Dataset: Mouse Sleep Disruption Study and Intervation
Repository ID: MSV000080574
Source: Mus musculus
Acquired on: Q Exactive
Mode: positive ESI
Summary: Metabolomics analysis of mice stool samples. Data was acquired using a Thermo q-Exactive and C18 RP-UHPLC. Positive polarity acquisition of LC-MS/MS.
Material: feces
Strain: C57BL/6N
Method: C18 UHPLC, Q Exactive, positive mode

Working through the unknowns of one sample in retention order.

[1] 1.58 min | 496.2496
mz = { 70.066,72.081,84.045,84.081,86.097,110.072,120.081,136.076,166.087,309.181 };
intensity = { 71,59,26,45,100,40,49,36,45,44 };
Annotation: By mass alone: 86.097 C5H12N+, 84.081 C5H10N+, 84.045 C4H6NO+, 72.081 C4H10N+, 70.066 C4H8N+. Possible markers: 86.097 (leucine or isoleucine immonium), 84.081 (lysine or pipecolate immonium), 84.045 (glutamate or glutamine fragment). Ranked ion formulas (unconfirmed): C20H38N3O11+ 0.15.

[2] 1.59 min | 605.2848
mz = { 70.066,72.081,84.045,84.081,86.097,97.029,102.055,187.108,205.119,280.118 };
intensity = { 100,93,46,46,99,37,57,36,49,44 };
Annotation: By mass alone: 102.055 C4H8NO2+, 97.029 C5H5O2+, 86.097 C5H12N+, 84.081 C5H10N+, 84.045 C4H6NO+, 72.081 C4H10N+, 70.066 C4H8N+. Possible markers: 86.097 (leucine or isoleucine immonium), 84.081 (lysine or pipecolate immonium), 84.045 (glutamate or glutamine fragment).

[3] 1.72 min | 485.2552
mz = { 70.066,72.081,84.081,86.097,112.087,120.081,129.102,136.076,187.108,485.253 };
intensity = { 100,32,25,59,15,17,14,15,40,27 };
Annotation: By mass alone: 86.097 C5H12N+, 84.081 C5H10N+, 72.081 C4H10N+, 70.066 C4H8N+. Possible markers: 86.097 (leucine or isoleucine immonium), 84.081 (lysine or pipecolate immonium), 70.066 (proline immonium). Ranked ion formulas (unconfirmed): C29H33N4O3+ 0.35.

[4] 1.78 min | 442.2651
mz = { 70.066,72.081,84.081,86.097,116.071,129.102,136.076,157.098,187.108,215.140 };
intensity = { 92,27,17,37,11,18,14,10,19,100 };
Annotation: Ion formula probably C20H36N5O6+. This ion alone may not settle the call.
Fragment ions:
- 70.066 C4H8N+
- 72.081 C4H10N+
- 84.081 C5H10N+
- 86.097 C5H12N+
- 116.071 C5H10NO2+
- 136.076 C8H10NO+
- 157.098 C7H13N2O2+
- 187.108 C8H15N2O3+
- 215.140 C10H19N2O3+

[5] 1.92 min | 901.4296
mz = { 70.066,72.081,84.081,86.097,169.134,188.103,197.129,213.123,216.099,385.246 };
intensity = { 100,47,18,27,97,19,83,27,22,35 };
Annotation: Ion formula probably C37H61N10O16+.
Fragment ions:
- 70.066 C4H8N+
- 72.081 C4H10N+
- 84.081 C5H10N+
- 86.097 C5H12N+
- 169.134 C9H17N2O+
- 188.103 C7H14N3O3+
- 197.129 C10H17N2O2+
- 213.123 C10H17N2O3+

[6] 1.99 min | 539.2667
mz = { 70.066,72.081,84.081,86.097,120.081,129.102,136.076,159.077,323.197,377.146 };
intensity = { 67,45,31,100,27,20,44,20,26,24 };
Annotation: By mass alone: 86.097 C5H12N+, 84.081 C5H10N+, 72.081 C4H10N+, 70.066 C4H8N+. Possible markers: 86.097 (leucine or isoleucine immonium), 84.081 (lysine or pipecolate immonium), 70.066 (proline immonium).

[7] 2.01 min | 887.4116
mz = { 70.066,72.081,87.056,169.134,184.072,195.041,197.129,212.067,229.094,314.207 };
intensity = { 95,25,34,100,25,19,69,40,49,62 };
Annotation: By mass alone: 87.056 C3H7N2O+, 72.081 C4H10N+, 70.066 C4H8N+. Possible markers: 70.066 (proline immonium).

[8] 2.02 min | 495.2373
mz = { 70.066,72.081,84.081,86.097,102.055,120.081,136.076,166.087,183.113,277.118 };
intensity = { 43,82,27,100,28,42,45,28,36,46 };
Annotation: By mass alone: 102.055 C4H8NO2+, 86.097 C5H12N+, 84.081 C5H10N+, 72.081 C4H10N+, 70.066 C4H8N+. Possible markers: 86.097 (leucine or isoleucine immonium), 84.081 (lysine or pipecolate immonium), 70.066 (proline immonium).

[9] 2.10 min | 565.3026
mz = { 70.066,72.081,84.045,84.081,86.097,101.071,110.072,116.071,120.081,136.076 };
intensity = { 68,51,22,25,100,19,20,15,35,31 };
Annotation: By mass alone: 116.071 C5H10NO2+, 101.071 C4H9N2O+, 86.097 C5H12N+, 84.081 C5H10N+, 84.045 C4H6NO+, 72.081 C4H10N+, 70.066 C4H8N+. Possible markers: 86.097 (leucine or isoleucine immonium), 84.081 (lysine or pipecolate immonium), 84.045 (glutamate or glutamine fragment).

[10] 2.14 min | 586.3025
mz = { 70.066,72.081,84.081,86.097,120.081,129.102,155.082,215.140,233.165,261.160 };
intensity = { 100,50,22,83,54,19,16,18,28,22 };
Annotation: By mass alone: 155.082 C7H11N2O2+, 86.097 C5H12N+, 84.081 C5H10N+, 72.081 C4H10N+, 70.066 C4H8N+. Possible markers: 86.097 (leucine or isoleucine immonium), 84.081 (lysine or pipecolate immonium), 70.066 (proline immonium).

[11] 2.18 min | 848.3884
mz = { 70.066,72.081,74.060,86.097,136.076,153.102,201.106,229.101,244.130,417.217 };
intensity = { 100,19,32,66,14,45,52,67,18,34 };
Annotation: Ion formula probably C34H58N9O14S+.
Fragment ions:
- 70.066 C4H8N+
- 72.081 C4H10N+
- 74.060 C3H8NO+
- 86.097 C5H12N+
- 136.076 C8H10NO+
- 153.102 C8H13N2O+

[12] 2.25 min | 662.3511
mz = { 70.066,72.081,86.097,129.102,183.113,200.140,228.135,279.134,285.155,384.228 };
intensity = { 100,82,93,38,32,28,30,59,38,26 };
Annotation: C31H48N7O9+; most likely C31H47N7O9 as [M+H]+. No structure assigned.
Possible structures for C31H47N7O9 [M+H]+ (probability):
- CC(C)C(NC(=O)C(N)CCC(N)=O)C(=O)NCC(=O)NC(C(=O)N1CCCC1C(=O)NC(Cc1ccc(O)cc1)C(=O)O)C(C)C (in silico), p=19%
- none of these, p=81%
Fragment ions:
- 70.066 C4H8N+
- 72.081 C4H10N+
- 86.097 C5H12N+
- 183.113 C9H15N2O2+
- 200.140 C9H18N3O2+
- 228.135 C10H18N3O3+
- 279.134 C14H19N2O4+
- 384.228 C22H30N3O3+

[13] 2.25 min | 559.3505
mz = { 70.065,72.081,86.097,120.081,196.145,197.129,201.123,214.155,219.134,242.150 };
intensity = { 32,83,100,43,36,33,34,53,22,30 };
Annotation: By mass alone: 86.097 C5H12N+, 72.081 C4H10N+, 70.065 C4H8N+. Possible markers: 86.097 (leucine or isoleucine immonium), 70.065 (proline immonium).

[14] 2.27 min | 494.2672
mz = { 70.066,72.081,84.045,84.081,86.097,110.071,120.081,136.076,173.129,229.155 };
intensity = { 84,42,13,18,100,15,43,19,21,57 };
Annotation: By mass alone: 86.097 C5H12N+, 84.081 C5H10N+, 84.045 C4H6NO+, 72.081 C4H10N+, 70.066 C4H8N+. Possible markers: 86.097 (leucine or isoleucine immonium), 84.081 (lysine or pipecolate immonium), 70.066 (proline immonium).

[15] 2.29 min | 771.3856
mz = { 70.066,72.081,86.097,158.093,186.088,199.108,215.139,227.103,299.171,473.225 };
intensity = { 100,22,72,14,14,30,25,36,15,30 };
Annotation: C33H55N8O13+; most likely C33H54N8O13 as [M+H]+. No structure assigned.
Fragment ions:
- 70.066 C4H8N+
- 72.081 C4H10N+
- 86.097 C5H12N+
- 158.093 C6H12N3O2+
- 186.088 C7H12N3O3+
- 199.108 C9H15N2O3+
- 215.139 C10H19N2O3+

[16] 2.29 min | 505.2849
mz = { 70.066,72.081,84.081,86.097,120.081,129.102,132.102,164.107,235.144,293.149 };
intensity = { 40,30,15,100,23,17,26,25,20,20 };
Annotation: By mass alone: 86.097 C5H12N+, 84.081 C5H10N+, 72.081 C4H10N+, 70.066 C4H8N+. Possible markers: 86.097 (leucine or isoleucine immonium), 84.081 (lysine or pipecolate immonium), 70.066 (proline immonium).

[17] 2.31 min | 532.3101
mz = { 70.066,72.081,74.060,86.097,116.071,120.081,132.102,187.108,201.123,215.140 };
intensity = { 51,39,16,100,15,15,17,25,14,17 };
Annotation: C25H43N5NaO6+; most likely C25H43N5O6 as [M+Na]+. No structure assigned.
Fragment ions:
- 70.066 C4H8N+
- 72.081 C4H10N+
- 74.060 C3H8NO+
- 86.097 C5H12N+
- 116.071 C5H10NO2+
- 132.102 C6H14NO2+
- 187.108 C8H15N2O3+
- 201.123 C9H17N2O3+
- 215.140 C10H19N2O3+

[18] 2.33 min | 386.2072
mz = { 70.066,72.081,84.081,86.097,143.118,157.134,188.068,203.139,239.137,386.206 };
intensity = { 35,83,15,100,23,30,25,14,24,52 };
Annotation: C19H29N3NaO4+; most likely C19H29N3O4 as [M+Na]+. No structure assigned. A better scan would help confirm this.
Possible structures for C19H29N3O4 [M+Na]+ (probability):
- Val-Val-Phe, CC(C)C(N)C(=O)NC(C(=O)NC(Cc1ccccc1)C(=O)O)C(C)C, p=34%
- none of these, p=66%
Fragment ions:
- 70.066 C4H8N+
- 72.081 C4H10N+
- 84.081 C5H10N+
- 86.097 C5H12N+
- 143.118 C7H15N2O+
- 157.134 C8H17N2O+
- 188.068 C9H11NNaO2+
- 203.139 C9H19N2O3+
- 239.137 C10H20N2NaO3+
- 386.206 precursor

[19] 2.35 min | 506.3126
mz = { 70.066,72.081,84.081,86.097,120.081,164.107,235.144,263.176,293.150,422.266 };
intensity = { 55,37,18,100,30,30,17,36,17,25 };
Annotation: By mass alone: 86.097 C5H12N+, 84.081 C5H10N+, 72.081 C4H10N+, 70.066 C4H8N+. Possible markers: 86.097 (leucine or isoleucine immonium), 84.081 (lysine or pipecolate immonium), 70.066 (proline immonium).

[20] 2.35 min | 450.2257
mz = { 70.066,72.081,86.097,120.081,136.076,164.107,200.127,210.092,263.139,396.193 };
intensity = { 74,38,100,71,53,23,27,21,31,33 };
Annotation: Mass differences fit 3 H2O to 396.193. By mass alone: 164.107 C10H14NO+, 86.097 C5H12N+, 72.081 C4H10N+, 70.066 C4H8N+. Possible markers: 86.097 (leucine or isoleucine immonium), 70.066 (proline immonium).

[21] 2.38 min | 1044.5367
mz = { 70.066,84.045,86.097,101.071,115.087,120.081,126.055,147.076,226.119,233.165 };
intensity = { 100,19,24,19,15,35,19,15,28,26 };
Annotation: By mass alone: 147.076 C5H11N2O3+, 126.055 C6H8NO2+, 115.087 C5H11N2O+, 101.071 C4H9N2O+, 86.097 C5H12N+, 84.045 C4H6NO+, 70.066 C4H8N+. Possible markers: 86.097 (leucine or isoleucine immonium), 84.045 (glutamate or glutamine fragment), 70.066 (proline immonium).

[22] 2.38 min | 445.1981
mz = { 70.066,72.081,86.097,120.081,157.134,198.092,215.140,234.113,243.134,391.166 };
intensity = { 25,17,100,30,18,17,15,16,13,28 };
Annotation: Mass differences fit 3 H2O to 391.166. By mass alone: 157.134 C8H17N2O+, 86.097 C5H12N+, 72.081 C4H10N+, 70.066 C4H8N+. Possible markers: 86.097 (leucine or isoleucine immonium), 70.066 (proline immonium). Ranked ion formulas (unconfirmed): C23H29N2O7+ 0.17.

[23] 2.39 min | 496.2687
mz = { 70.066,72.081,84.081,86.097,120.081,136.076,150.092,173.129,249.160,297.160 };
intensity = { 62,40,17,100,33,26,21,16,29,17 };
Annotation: By mass alone: 86.097 C5H12N+, 84.081 C5H10N+, 72.081 C4H10N+, 70.066 C4H8N+. Possible markers: 86.097 (leucine or isoleucine immonium), 84.081 (lysine or pipecolate immonium), 70.066 (proline immonium). Ranked ion formulas (unconfirmed): C21H42N3O8S+ 0.11.

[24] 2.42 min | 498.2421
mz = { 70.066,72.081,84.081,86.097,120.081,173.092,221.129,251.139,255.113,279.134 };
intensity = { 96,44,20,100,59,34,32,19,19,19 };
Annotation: By mass alone: 173.092 C7H13N2O3+, 86.097 C5H12N+, 84.081 C5H10N+, 72.081 C4H10N+, 70.066 C4H8N+. Possible markers: 86.097 (leucine or isoleucine immonium), 84.081 (lysine or pipecolate immonium), 70.066 (proline immonium). Ranked ion formulas (unconfirmed): C27H36N3O4S+ 0.13.

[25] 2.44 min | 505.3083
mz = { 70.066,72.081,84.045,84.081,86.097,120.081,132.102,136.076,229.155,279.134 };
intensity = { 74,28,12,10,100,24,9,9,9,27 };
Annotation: By mass alone: 86.097 C5H12N+, 84.081 C5H10N+, 84.045 C4H6NO+, 72.081 C4H10N+, 70.066 C4H8N+. Possible markers: 86.097 (leucine or isoleucine immonium), 70.066 (proline immonium). Ranked ion formulas (unconfirmed): C28H45N2O4S+ 0.14.

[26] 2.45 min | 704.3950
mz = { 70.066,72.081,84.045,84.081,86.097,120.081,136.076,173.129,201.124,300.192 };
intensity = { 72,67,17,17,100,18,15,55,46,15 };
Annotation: C32H55N7NaO9+; most likely C32H55N7O9 as [M+Na]+. No structure assigned. This ion alone may not settle the call.
Fragment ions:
- 70.066 C4H8N+
- 72.081 C4H10N+
- 84.045 C4H6NO+
- 84.081 C5H10N+
- 86.097 C5H12N+
- 136.076 C8H10NO+
- 173.129 C8H17N2O2+
- 201.124 C9H17N2O3+

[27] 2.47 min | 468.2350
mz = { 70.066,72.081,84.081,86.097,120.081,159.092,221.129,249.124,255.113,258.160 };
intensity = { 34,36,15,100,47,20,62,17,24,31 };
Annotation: By mass alone: 159.092 C10H11N2+, 86.097 C5H12N+, 84.081 C5H10N+, 72.081 C4H10N+, 70.066 C4H8N+. Possible markers: 159.092 (tryptophan immonium), 86.097 (leucine or isoleucine immonium), 70.066 (proline immonium). Ranked ion formulas (unconfirmed): C22H34N3O8+ 0.17; C23H38N3O3S2+ 0.09.

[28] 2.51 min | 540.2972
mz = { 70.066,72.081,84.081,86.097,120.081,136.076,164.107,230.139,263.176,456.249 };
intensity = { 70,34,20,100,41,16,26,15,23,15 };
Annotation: By mass alone: 86.097 C5H12N+, 84.081 C5H10N+, 72.081 C4H10N+, 70.066 C4H8N+. Possible markers: 86.097 (leucine or isoleucine immonium), 84.081 (lysine or pipecolate immonium), 70.066 (proline immonium).

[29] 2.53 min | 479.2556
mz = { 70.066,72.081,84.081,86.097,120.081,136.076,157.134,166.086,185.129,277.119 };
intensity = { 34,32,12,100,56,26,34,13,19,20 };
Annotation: By mass alone: 86.097 C5H12N+, 84.081 C5H10N+, 72.081 C4H10N+, 70.066 C4H8N+. Possible markers: 86.097 (leucine or isoleucine immonium), 70.066 (proline immonium). Ranked ion formulas (unconfirmed): C28H35N2O5+ 0.12.

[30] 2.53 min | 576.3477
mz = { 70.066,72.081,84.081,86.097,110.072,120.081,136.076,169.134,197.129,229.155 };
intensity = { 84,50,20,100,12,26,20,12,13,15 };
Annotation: By mass alone: 169.134 C9H17N2O+, 86.097 C5H12N+, 84.081 C5H10N+, 72.081 C4H10N+, 70.066 C4H8N+. Possible markers: 86.097 (leucine or isoleucine immonium), 84.081 (lysine or pipecolate immonium), 70.066 (proline immonium).
